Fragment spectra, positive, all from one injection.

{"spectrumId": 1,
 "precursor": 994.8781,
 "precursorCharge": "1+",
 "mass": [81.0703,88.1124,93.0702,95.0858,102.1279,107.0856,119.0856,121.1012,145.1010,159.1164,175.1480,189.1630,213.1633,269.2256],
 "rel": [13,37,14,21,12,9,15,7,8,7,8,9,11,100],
 "assignment": ["C6H9+","C5H14N+","C7H9+","C7H11+","C6H16N+","C8H11+","C9H11+","C9H13+","C11H13+","C12H15+","C13H19+","","C16H21+",""]}
Assignment: Ion formula probably C62H117NNaO6+. Another ion of the same compound would help confirm this. Retention 16.8 min. Energy setting: 25.

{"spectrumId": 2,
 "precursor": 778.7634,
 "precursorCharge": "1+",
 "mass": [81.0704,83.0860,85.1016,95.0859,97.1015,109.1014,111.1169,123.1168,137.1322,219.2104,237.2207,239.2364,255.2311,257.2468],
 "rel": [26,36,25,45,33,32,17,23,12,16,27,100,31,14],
 "assignment": ["C6H9+","C6H11+","C6H13+","C7H11+","C7H13+","C8H13+","C8H15+","C9H15+","C10H17+","C16H27+","C16H29O+","C16H31O+","C16H31O2+","C16H33O2+"]}
Assignment: C50H100NO4+; most likely C50H96O4 as [M+NH4]+. No structure assigned. Retention 17.0 min. Energy setting: 25.

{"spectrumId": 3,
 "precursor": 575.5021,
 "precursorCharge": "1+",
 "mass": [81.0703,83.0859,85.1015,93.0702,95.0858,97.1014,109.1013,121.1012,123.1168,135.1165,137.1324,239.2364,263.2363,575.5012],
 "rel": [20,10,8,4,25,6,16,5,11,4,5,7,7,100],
 "assignment": ["C6H9+","C6H11+","C6H13+","C7H9+","C7H11+","C7H13+","C8H13+","C9H13+","C9H15+","C10H15+","C10H17+","C16H31O+","C18H31O+","C37H67O4+ precursor"]}
Assignment: Ion formula probably C37H67O4+. This spectrum alone may not be enough to confirm it. Retention 16.8 min. Energy setting: 25.

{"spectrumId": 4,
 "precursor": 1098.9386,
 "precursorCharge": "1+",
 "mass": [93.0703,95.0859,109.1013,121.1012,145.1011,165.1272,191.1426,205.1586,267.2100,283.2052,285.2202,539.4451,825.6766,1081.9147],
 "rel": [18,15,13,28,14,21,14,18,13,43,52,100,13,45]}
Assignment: Neutral losses: NH3 to 1081.9147. Fragments with one fitting formula: 145.1011 C11H13+, 121.1012 C9H13+, 109.1013 C8H13+, 95.0859 C7H11+, 93.0703 C7H9+. Retention 17.0 min. Energy setting: 25.

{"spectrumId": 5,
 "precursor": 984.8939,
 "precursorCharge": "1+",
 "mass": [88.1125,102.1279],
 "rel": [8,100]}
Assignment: Ion formula probably C63H118NO6+. Retention 16.8 min. Energy setting: 25.

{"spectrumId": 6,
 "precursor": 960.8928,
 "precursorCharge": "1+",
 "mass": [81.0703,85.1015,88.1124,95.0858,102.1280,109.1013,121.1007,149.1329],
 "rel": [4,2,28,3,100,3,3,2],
 "assignment": ["C6H9+","","","","","","",""]}
Assignment: Ion formula probably C61H118NO6+. Retention 17.0 min. Energy setting: 25.

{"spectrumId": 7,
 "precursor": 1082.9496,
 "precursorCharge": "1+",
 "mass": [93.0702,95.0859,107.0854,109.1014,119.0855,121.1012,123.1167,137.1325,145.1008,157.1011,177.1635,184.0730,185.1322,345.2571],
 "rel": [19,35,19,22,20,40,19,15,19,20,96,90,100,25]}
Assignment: Fragments with one fitting formula: 157.1011 C12H13+, 145.1008 C11H13+, 137.1325 C10H17+, 123.1167 C9H15+, 121.1012 C9H13+, 119.0855 C9H11+, 109.1014 C8H13+, 107.0854 C8H11+, 95.0859 C7H11+, 93.0702 C7H9+. Retention 17.1 min. Energy setting: 25.

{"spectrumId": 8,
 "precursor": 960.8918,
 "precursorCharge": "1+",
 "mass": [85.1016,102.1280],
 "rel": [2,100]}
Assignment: Ion formula probably C61H118NO6+. Retention 16.8 min. Energy setting: 25.

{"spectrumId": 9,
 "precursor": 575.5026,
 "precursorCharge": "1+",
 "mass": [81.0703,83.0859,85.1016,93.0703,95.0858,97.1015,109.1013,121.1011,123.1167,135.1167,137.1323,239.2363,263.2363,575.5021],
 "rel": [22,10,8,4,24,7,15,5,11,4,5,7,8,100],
 "assignment": ["C6H9+","C6H11+","C6H13+","C7H9+","C7H11+","C7H13+","C8H13+","C9H13+","C9H15+","C10H15+","C10H17+","C16H31O+","C18H31O+","C37H67O4+ precursor"]}
Assignment: Ion formula probably C37H67O4+. This spectrum alone may not be enough to confirm it. Retention 17.1 min. Energy setting: 25.

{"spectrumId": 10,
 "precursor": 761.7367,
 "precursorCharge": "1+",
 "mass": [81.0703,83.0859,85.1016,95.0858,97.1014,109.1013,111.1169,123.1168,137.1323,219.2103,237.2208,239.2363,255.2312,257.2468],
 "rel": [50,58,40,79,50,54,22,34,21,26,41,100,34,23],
 "assignment": ["C6H9+","C6H11+","C6H13+","C7H11+","C7H13+","C8H13+","C8H15+","C9H15+","C10H17+","C16H27+","C16H29O+","C16H31O+","C16H31O2+","C16H33O2+"]}
Assignment: Ion formula probably C50H97O4+. Another ion of the same compound would help confirm this. Retention 17.0 min. Energy setting: 25.

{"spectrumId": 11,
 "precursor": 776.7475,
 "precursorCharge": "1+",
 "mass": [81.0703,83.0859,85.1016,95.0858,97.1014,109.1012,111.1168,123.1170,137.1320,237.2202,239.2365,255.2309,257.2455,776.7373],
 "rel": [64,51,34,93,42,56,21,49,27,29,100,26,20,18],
 "assignment": ["C6H9+","C6H11+","C6H13+","C7H11+","C7H13+","C8H13+","C8H15+","C9H15+","C10H17+","","C16H31O+","","",""]}
Assignment: C50H98NO4+; most likely C50H94O4 as [M+NH4]+. No structure assigned. Retention 16.8 min. Energy setting: 25.

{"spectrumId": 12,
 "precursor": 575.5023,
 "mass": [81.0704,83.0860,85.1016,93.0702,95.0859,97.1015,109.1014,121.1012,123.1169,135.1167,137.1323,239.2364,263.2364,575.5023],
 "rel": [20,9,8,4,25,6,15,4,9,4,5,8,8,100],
 "assignment": ["C6H9+","C6H11+","C6H13+","C7H9+","C7H11+","C7H13+","C8H13+","C9H13+","C9H15+","C10H15+","C10H17+","C16H31O+","C18H31O+","C37H67O4+ precursor"]}
Assignment: Ion formula probably C37H67O4+. This spectrum alone may not be enough to confirm it. Retention 16.9 min. Energy setting: 25.

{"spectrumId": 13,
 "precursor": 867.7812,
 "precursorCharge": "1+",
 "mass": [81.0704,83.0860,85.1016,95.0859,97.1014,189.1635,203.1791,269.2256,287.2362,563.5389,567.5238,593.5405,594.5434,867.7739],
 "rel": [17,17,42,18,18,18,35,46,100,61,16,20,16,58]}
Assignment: Fragments with one fitting formula: 97.1014 C7H13+, 95.0859 C7H11+, 85.1016 C6H13+, 83.0860 C6H11+, 81.0704 C6H9+. Retention 17.0 min. Energy setting: 25.

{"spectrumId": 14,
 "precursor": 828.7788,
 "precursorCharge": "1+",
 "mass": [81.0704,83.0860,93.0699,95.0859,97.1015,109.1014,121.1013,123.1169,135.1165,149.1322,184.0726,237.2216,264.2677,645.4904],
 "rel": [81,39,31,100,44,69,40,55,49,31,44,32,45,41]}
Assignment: Fragments with one fitting formula: 149.1322 C11H17+, 135.1165 C10H15+, 123.1169 C9H15+, 121.1013 C9H13+, 109.1014 C8H13+, 97.1015 C7H13+, 95.0859 C7H11+, 93.0699 C7H9+, 83.0860 C6H11+, 81.0704 C6H9+. Retention 16.7 min. Energy setting: 25.

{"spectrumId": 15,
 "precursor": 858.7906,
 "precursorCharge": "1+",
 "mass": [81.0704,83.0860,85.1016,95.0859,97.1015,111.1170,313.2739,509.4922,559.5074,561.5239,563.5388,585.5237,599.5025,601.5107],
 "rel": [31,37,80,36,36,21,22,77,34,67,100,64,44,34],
 "assignment": ["C6H9+","C6H11+","C6H13+","C7H11+","C7H13+","C8H15+","C19H37O3+","C33H65O3+","C37H67O3+","C37H69O3+","C37H71O3+","C39H69O3+","",""]}
Assignment: Ion formula probably C55H104NO5+. Retention 16.9 min. Energy setting: 25.

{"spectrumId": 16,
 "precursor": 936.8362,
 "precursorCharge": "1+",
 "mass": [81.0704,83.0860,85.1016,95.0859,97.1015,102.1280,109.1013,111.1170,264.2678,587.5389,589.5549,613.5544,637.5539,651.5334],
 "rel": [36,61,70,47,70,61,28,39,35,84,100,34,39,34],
 "assignment": ["C6H9+","C6H11+","C6H13+","C7H11+","C7H13+","","C8H13+","C8H15+","","C39H71O3+","C39H73O3+","C41H73O3+","C43H73O3+","C43H71O4+"]}
Assignment: Ion formula probably C61H110NO5+. Retention 16.9 min. Energy setting: 25.

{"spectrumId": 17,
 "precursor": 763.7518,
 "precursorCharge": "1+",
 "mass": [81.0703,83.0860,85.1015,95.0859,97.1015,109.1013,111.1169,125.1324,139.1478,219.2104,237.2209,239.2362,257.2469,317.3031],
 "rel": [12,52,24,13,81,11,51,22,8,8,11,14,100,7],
 "assignment": ["C6H9+","C6H11+","C6H13+","C7H11+","C7H13+","C8H13+","C8H15+","C9H17+","C10H19+","C16H27+","C16H29O+","","C16H33O2+",""]}
Assignment: Ion formula probably C50H99O4+. Retention 17.1 min. Energy setting: 25.

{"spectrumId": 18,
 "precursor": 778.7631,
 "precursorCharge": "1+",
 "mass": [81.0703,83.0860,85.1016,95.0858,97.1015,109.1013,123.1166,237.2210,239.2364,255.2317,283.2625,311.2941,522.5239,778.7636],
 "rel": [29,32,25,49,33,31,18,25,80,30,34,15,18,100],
 "assignment": ["C6H9+","C6H11+","C6H13+","C7H11+","C7H13+","C8H13+","C9H15+","C16H29O+","C16H31O+","C16H31O2+","C18H35O2+","C20H39O2+","C34H68NO2+","C50H100NO4+ precursor"]}
Assignment: Ion formula probably C50H100NO4+. A better scan would help confirm this. Retention 17.1 min. Energy setting: 25.

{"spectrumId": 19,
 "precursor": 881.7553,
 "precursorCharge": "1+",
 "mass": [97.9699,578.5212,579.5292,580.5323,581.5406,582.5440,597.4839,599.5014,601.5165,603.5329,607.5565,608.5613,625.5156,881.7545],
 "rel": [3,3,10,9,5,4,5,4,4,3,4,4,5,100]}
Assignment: Ion formula probably C55H102NaO6+. Retention 17.0 min. Energy setting: 25.

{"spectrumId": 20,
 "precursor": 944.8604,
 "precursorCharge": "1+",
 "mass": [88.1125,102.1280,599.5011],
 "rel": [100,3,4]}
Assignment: Ion formula probably C60H114NO6+. Retention 16.8 min. Energy setting: 25.

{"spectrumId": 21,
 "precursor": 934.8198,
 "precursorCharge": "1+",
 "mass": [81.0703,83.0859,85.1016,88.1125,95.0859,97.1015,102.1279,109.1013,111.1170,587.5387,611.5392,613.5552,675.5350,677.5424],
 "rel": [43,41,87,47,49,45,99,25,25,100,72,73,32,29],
 "assignment": ["C6H9+","C6H11+","C6H13+","","C7H11+","C7H13+","","C8H13+","C8H15+","C39H71O3+","C41H71O3+","C41H73O3+","","C44H71NO4+•"]}
Assignment: The ion is C61H108NO5+. Likely class: Glycerolipids. A better scan would help confirm this. Retention 16.7 min. Energy setting: 25.

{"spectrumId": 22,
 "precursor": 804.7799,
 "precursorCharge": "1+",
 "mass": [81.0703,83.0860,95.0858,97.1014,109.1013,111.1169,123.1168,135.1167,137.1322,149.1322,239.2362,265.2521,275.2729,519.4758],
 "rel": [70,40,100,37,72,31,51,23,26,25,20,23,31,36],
 "assignment": ["C6H9+","C6H11+","C7H11+","C7H13+","C8H13+","C8H15+","C9H15+","C10H15+","C10H17+","C11H17+","","C18H33O+","C20H35+","C34H63O3+"]}
Assignment: Ion formula probably C52H102NO4+. Another ion of the same compound would help confirm this. Retention 17.0 min. Energy setting: 25.

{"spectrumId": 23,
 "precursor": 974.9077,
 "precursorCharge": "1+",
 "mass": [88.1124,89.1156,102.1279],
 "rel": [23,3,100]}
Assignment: Ion formula probably C62H120NO6+. Likely class: Glycerolipids. A better scan would help confirm this. Retention 17.0 min. Energy setting: 25.

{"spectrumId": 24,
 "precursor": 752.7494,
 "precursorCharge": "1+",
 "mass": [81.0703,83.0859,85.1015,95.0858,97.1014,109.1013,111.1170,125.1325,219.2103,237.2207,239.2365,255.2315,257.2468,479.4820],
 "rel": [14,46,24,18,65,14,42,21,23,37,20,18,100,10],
 "assignment": ["C6H9+","C6H11+","C6H13+","C7H11+","C7H13+","C8H13+","C8H15+","C9H17+","C16H27+","C16H29O+","C16H31O+","C16H31O2+","C16H33O2+","C32H63O2+"]}
Assignment: C48H98NO4+; most likely C48H94O4 as [M+NH4]+. No structure assigned. Retention 16.9 min. Energy setting: 25.
Chance of each structure for C48H94O4 [M+NH4]+: 16-hexadecanoyloxyhexadecyl hexadecanoate, CCCCCCCCCCCCCCCC(=O)OCCCCCCCCCCCCCCCCOC(=O)CCCCCCCCCCCCCCC, p=0.18; 1,2-O,O-dihexadecanoyl-1,2-hexadecanediol, CCCCCCCCCCCCCCCC(=O)OCC(CCCCCCCCCCCCCC)OC(=O)CCCCCCCCCCCCCCC, p=0.09; something else, p=0.73

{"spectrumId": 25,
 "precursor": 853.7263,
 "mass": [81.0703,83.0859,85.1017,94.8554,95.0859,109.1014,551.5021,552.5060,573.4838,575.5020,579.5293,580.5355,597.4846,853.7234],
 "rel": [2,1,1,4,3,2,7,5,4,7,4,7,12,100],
 "assignment": ["C6H9+","C6H11+","C6H13+","","C7H11+","C8H13+","","","C35H66NaO4+","","","","C37H66NaO4+","C53H98NaO6+ precursor"]}
Assignment: Ion formula probably C53H98NaO6+. Retention 16.7 min. Energy setting: 25.

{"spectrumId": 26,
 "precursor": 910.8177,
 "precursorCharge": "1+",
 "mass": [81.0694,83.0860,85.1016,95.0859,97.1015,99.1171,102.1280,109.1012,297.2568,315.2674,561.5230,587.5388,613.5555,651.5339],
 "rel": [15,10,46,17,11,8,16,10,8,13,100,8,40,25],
 "assignment": ["C6H9+","C6H11+","C6H13+","C7H11+","C7H13+","C7H15+","","C8H13+","","C22H35O+","C37H69O3+","C39H71O3+","C41H73O3+",""]}
Assignment: C59H108NO5+; most likely C59H104O5 as [M+NH4]+. No structure assigned. Likely class: Glycerolipids. A better scan would help confirm this. Retention 16.9 min. Energy setting: 25.

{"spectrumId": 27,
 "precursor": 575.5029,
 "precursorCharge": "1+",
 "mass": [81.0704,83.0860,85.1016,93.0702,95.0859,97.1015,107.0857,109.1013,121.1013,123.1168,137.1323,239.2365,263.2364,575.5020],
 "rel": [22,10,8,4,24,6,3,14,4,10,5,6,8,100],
 "assignment": ["C6H9+","C6H11+","C6H13+","C7H9+","C7H11+","C7H13+","C8H11+","C8H13+","C9H13+","C9H15+","C10H17+","C16H31O+","C18H31O+","C37H67O4+ precursor"]}
Assignment: Ion formula probably C37H67O4+. This spectrum alone may not be enough to confirm it. Retention 16.7 min. Energy setting: 25.

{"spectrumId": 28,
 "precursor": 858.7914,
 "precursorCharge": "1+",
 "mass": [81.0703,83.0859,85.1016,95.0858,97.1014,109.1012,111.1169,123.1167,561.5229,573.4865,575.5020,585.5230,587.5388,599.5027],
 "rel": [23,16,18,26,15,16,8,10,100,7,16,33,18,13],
 "assignment": ["C6H9+","C6H11+","C6H13+","C7H11+","C7H13+","C8H13+","C8H15+","C9H15+","C37H69O3+","C37H65O4+","C37H67O4+","C39H69O3+","C39H71O3+",""]}
Assignment: Ion formula probably C55H104NO5+. Retention 16.7 min. Energy setting: 25.

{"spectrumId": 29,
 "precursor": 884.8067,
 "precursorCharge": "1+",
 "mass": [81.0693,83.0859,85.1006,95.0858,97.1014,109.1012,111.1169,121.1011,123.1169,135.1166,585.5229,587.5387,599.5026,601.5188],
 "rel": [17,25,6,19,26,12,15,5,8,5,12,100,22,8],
 "assignment": ["C6H9+","C6H11+","C6H13+","C7H11+","C7H13+","C8H13+","C8H15+","C9H13+","C9H15+","C10H15+","C39H69O3+","C39H71O3+","C39H67O4+","C39H69O4+"]}
Assignment: C57H106NO5+; most likely C57H102O5 as [M+NH4]+. No structure assigned. Retention 16.7 min. Energy setting: 25.

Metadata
Species: Mus musculus
Acquired on: Thermo Q Exactive Plus Orbitrap
Genotype: wild type
Method: positive mode, reversed phase C18
Treatment: 24 h fasting then N-acetylcysteine
Time: 3 h NAC
Material: liver
Sample: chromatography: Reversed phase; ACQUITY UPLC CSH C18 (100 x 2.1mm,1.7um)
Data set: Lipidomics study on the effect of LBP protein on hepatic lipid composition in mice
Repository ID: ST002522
